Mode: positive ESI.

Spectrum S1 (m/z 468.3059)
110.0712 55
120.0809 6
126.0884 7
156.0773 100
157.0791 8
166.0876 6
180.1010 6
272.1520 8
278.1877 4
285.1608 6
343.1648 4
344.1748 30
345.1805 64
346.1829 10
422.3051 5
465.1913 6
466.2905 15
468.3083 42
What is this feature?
Likely formula C24H41N3O6 ([M+H]+, ion C24H42N3O6+). A better scan would help confirm this. Eluted at 4.7 min.
Structure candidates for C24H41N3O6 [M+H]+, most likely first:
  CCCCCCCCC1OOC(CCCCCCCC(=O)NC(Cc2cnc[nH]2)C(=O)O)O1 (in silico), p=14%
  something else, p=86%
Fragment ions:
  110.0712 C5H8N3+
  120.0809 C8H10N+
  156.0773 C6H10N3O2+
  166.0876 C9H12NO2+
  278.1877 C15H24N3O2+
  422.3051 C23H40N3O4+
  468.3083 precursor

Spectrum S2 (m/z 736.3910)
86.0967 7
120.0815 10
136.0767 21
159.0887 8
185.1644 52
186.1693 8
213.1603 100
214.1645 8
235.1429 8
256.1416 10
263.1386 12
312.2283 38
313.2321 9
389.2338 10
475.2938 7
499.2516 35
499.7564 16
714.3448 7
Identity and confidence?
By mass alone: 136.0767 C8H10NO+, 120.0815 C8H10N+, 86.0967 C5H12N+. Often a marker: 136.0767 (tyrosine immonium); isomers are possible. Eluted at 4.8 min.

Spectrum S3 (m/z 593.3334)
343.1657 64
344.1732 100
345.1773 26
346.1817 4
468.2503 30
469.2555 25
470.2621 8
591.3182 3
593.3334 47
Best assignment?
Likely formula C33H44N4O6 ([M+H]+, ion C33H45N4O6+). Class: Tetrapyrroles and derivatives. Eluted at 4.8 min.
Structure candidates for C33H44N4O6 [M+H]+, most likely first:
  CCC1=C(C)C(=O)NC1CC1=NC(=Cc2[nH]c(CC3NC(=O)C(CC)C3C)c(C)c2CCC(=O)O)C(CCC(=O)O)=C1C (in silico), p=12%
  CCC=C(C)C(Cc1[nH]c(C=C2N=C(CC3NC(=O)C(C)=C3CC)C(C)=C2CCC(=O)O)c(CCC(=O)O)c1C)NC=O, p=4%
  something else, p=84%
Fragment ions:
  343.1657 C19H23N2O4+
  344.1732 C19H24N2O4+•
  468.2503 C26H34N3O5+
  469.2555 C26H35N3O5+•
  593.3334 precursor

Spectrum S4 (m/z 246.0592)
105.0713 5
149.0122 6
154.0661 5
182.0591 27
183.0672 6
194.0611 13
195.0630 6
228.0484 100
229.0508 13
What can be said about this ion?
Best ion formula, uncertain: C13H12NO2S+. Eluted at 5.0 min.
Fragment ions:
  105.0713 C8H9+
  154.0661 C11H8N+
  194.0611 C13H8NO+
  228.0484 C13H10NOS+

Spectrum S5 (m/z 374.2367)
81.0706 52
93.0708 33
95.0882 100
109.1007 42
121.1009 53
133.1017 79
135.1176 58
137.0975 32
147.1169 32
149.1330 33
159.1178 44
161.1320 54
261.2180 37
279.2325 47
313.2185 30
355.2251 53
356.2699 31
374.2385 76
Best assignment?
By mass alone: 159.1178 C12H15+, 149.1330 C11H17+, 147.1169 C11H15+, 137.0975 C9H13O+, 135.1176 C10H15+, 133.1017 C10H13+, 121.1009 C9H13+, 109.1007 C8H13+, 93.0708 C7H9+, 81.0706 C6H9+. Eluted at 5.0 min.

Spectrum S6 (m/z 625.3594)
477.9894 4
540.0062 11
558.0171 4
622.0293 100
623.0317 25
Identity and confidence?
Best ion formula, uncertain: C34H49N4O7+. A better scan would help confirm this. Much of the strong signal is not assigned to this ion. Eluted at 5.0 min.

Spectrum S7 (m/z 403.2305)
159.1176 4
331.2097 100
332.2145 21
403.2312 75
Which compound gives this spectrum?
Likely formula C18H36O8 ([M+Na]+, ion C18H36NaO8+). Eluted at 5.0 min.
Structure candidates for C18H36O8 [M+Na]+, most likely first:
  CC(O)COC(C)COC(C)COC(C)COC(C)COCCC(=O)O, p=30%
  CCC(C)COCCOCCOCCOCCOCCOCCC(=O)O, p=12%
  CC(O)COC(C)COC(C)COC(C)COC(C)COC(C)C(=O)O (in silico), p=3%
  something else, p=55%
Fragment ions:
  331.2097 C15H32NaO6+
  403.2312 precursor

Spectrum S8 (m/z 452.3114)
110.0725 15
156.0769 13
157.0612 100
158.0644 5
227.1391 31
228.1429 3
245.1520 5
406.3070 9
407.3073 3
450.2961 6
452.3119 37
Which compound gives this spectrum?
Likely formula C24H41N3O5 ([M+H]+, ion C24H42N3O5+). A better scan would help confirm this. Eluted at 5.0 min.
Structure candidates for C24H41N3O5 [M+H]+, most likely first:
  O=C(O)CCCCCCCCCCCCCCCCC(=O)NC(Cc1cnc[nH]1)C(=O)O (in silico), p=11%
  something else, p=89%
Fragment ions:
  110.0725 C5H8N3+
  156.0769 C6H10N3O2+
  157.0612 C6H9N2O3+
  227.1391 C11H19N2O3+
  406.3070 C23H40N3O3+
  452.3119 precursor

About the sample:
Sample origin: Rattus norvegicus
Mass spectrometer: impact
Material: cecal content
Method: C18 reversed-phase UHPLC, positive mode, Bruker maXis Impact
Keywords: GNPS, Metabolomics
Repository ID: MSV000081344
